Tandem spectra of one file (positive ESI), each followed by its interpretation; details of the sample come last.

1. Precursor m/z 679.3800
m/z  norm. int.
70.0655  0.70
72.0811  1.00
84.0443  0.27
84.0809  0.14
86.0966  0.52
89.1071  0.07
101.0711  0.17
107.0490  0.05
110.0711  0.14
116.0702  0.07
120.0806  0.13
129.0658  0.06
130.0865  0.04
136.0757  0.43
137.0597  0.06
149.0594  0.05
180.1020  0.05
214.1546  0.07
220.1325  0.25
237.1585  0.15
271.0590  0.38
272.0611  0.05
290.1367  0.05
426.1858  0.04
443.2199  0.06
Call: Low-mass fragments fit 129.0658 C5H9N2O2+, 120.0806 C8H10N+, 116.0702 C5H10NO2+, 101.0711 C4H9N2O+, 89.1071 C4H13N2+, 86.0966 C5H12N+, 84.0809 C5H10N+, 84.0443 C4H6NO+, 72.0811 C4H10N+, 70.0655 C4H8N+. Possible markers: 86.0966 (leucine or isoleucine immonium), 84.0443 (glutamate or glutamine fragment), 70.0655 (proline immonium). RT = 2.8 min

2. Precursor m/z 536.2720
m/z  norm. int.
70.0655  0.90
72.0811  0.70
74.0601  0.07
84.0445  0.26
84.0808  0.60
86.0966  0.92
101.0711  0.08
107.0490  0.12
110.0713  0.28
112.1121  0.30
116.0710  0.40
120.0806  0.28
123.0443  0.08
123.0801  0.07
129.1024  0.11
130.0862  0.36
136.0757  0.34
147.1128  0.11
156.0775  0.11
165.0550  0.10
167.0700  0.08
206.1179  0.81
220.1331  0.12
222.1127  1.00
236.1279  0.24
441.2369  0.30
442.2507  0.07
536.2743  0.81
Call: Low-mass fragments fit 147.1128 C6H15N2O2+, 120.0806 C8H10N+, 116.0710 C5H10NO2+, 112.1121 C7H14N+, 101.0711 C4H9N2O+, 86.0966 C5H12N+, 84.0808 C5H10N+, 84.0445 C4H6NO+, 74.0601 C3H8NO+, 72.0811 C4H10N+, 70.0655 C4H8N+. Possible markers: 120.0806 (phenylalanine immonium), 86.0966 (leucine or isoleucine immonium), 84.0808 (lysine or pipecolate immonium). RT = 2.3 min

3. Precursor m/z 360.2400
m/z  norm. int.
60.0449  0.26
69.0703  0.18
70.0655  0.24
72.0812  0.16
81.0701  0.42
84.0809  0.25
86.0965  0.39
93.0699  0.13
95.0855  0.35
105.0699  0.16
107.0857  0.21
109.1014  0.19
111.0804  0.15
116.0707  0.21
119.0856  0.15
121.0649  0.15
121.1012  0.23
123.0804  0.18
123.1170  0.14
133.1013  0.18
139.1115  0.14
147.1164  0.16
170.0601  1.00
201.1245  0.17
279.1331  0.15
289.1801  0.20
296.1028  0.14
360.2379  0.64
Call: Low-mass fragments fit 147.1164 C11H15+, 133.1013 C10H13+, 123.1170 C9H15+, 119.0856 C9H11+, 116.0707 C5H10NO2+, 109.1014 C8H13+, 107.0857 C8H11+, 105.0699 C8H9+, 95.0855 C7H11+, 93.0699 C7H9+, 86.0965 C5H12N+, 84.0809 C5H10N+, 81.0701 C6H9+, 72.0812 C4H10N+, 70.0655 C4H8N+, 69.0703 C5H9+, 60.0449 C2H6NO+. Possible markers: 86.0965 (leucine or isoleucine immonium), 84.0809 (lysine or pipecolate immonium), 70.0655 (proline immonium). RT = 2.8 min

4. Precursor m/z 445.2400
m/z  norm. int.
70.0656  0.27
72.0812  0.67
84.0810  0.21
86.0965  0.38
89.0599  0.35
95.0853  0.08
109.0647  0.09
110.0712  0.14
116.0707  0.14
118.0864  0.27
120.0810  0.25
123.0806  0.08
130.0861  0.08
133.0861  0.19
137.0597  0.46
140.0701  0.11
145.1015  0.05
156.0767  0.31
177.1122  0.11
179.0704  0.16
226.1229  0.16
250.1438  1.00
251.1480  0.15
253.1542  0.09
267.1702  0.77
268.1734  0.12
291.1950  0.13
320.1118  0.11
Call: Low-mass fragments fit 145.1015 C11H13+, 120.0810 C8H10N+, 118.0864 C5H12NO2+, 116.0707 C5H10NO2+, 95.0853 C7H11+, 89.0599 C4H9O2+, 86.0965 C5H12N+, 84.0810 C5H10N+, 72.0812 C4H10N+, 70.0656 C4H8N+. Possible markers: 120.0810 (phenylalanine immonium), 89.0599 (polyethylene glycol unit), 86.0965 (leucine or isoleucine immonium). RT = 2.9 min

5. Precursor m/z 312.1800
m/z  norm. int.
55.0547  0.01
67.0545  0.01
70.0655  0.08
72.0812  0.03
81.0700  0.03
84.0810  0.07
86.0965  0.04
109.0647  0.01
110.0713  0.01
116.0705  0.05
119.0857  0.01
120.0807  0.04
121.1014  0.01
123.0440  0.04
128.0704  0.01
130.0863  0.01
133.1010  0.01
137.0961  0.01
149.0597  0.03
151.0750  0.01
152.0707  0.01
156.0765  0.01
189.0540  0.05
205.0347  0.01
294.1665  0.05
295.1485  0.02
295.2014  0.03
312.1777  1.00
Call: Ion C14H27NNaO5+, likely [M+Na]+ of C14H27NO5; structure open. Another ion of the same compound would help confirm this. RT = 2.5 min.
Peak assignments: 55.0547 C4H7+ | 67.0545 C5H7+ | 70.0655 C4H8N+ | 72.0812 C4H10N+ | 81.0700 C6H9+ | 84.0810 C5H10N+ | 86.0965 C5H12N+ | 109.0647 C7H9O+ | 116.0705 C5H10NO2+ (loss of C9H17NaO3) | 119.0857 C9H11+ (loss of C5H16NNaO5) | 120.0807 C8H10N+ (loss of C6H17NaO5) | 123.0440 C7H7O2+ (loss of C7H20NNaO3) | 128.0704 C6H10NO2+ (loss of C8H17NaO3) | 130.0863 C6H12NO2+ (loss of C8H15NaO3) | 133.1010 C10H13+ (loss of C4H14NNaO5) | 137.0961 C9H13O+ (loss of C5H14NNaO4) | 149.0597 C9H9O2+ (loss of C5H18NNaO3) | 151.0750 C9H11O2+ (loss of C5H16NNaO3) | 152.0707 C8H10NO2+ (loss of C6H17NaO3) | 294.1665 C14H25NNaO4+ (loss of H2O) | 312.1777 precursor

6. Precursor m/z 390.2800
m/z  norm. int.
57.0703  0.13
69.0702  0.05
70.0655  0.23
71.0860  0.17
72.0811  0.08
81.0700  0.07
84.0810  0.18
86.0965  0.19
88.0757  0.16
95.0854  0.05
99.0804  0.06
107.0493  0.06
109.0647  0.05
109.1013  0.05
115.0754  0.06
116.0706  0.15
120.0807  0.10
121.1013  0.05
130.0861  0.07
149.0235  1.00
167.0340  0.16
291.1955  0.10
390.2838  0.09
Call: Low-mass fragments fit 120.0807 C8H10N+, 116.0706 C5H10NO2+, 109.1013 C8H13+, 88.0757 C4H10NO+, 86.0965 C5H12N+, 84.0810 C5H10N+, 81.0700 C6H9+, 72.0811 C4H10N+, 71.0860 C5H11+, 70.0655 C4H8N+, 69.0702 C5H9+, 57.0703 C4H9+. Possible markers: 86.0965 (leucine or isoleucine immonium), 84.0810 (lysine or pipecolate immonium), 70.0655 (proline immonium). RT = 2.5 min

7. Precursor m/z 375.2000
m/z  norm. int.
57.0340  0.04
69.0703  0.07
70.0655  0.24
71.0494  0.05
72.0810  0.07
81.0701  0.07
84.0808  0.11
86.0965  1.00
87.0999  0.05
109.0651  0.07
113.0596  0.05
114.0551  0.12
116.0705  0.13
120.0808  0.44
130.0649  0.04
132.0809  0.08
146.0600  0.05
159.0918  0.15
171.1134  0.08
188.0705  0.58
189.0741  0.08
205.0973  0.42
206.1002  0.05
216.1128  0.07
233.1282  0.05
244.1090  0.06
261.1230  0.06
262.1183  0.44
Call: Tentatively CCC(C)C(N)C(=O)NCC(=O)NC(Cc1c[nH]c2ccccc12)C(=O)O or a related isomer (C19H26N4O4, [M+H]+). RT = 2.5 min.
Peak assignments: 57.0340 C3H5O+ | 69.0703 C5H9+ | 70.0655 C4H8N+ | 71.0494 C4H7O+ | 72.0810 C4H10N+ | 81.0701 C6H9+ | 84.0808 C5H10N+ | 86.0965 C5H12N+ | 109.0651 C7H9O+ | 113.0596 C6H9O2+ | 114.0551 C5H8NO2+ | 116.0705 C5H10NO2+ | 120.0808 C8H10N+ | 130.0649 C9H8N+ | 132.0809 C9H10N+ | 146.0600 C9H8NO+ | 159.0918 C10H11N2+ | 171.1134 C8H15N2O2+ | 188.0705 C11H10NO2+ (loss of C8H17N3O2) | 205.0973 C11H13N2O2+ (loss of C8H14N2O2) | 216.1128 C12H14N3O+ (loss of C7H13NO3) | 233.1282 C13H17N2O2+ (loss of C6H10N2O2) | 244.1090 C13H14N3O2+ (loss of C6H13NO2) | 261.1230 C14H17N2O3+ (loss of C5H10N2O) | 262.1183 C13H16N3O3+ (loss of C6H11NO)
Chance of each structure for C19H26N4O4 [M+H]+: CCC(C)C(N)C(=O)NCC(=O)NC(Cc1c[nH]c2ccccc12)C(=O)O 0.28 | something else 0.72

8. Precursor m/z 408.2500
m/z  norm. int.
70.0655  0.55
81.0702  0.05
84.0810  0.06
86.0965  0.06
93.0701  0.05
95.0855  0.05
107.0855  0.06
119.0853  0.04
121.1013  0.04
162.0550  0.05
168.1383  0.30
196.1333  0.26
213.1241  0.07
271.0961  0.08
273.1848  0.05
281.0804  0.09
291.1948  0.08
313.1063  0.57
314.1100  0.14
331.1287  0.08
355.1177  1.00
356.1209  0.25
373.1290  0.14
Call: Best ion formula, uncertain: C21H34N3O5+. This scan alone may not settle the call. Much of the strong signal is not assigned to this ion. RT = 3.0 min

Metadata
Species: Mus musculus
Instrument: Q Exactive
Preparation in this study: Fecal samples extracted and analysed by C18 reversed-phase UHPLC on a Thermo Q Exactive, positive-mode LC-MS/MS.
Latitude and longitude as deposited: 42.06 N, 87.67 W
Method: C18 RP UHPLC, Q Exactive, positive mode
Material: feces
Time: day 2 of sleep disruption
Treatment: control (no sleep disruption)
Medium: regular chow diet
Strain: C57BL/6N
Dataset: ONR MouseStudy
Accession: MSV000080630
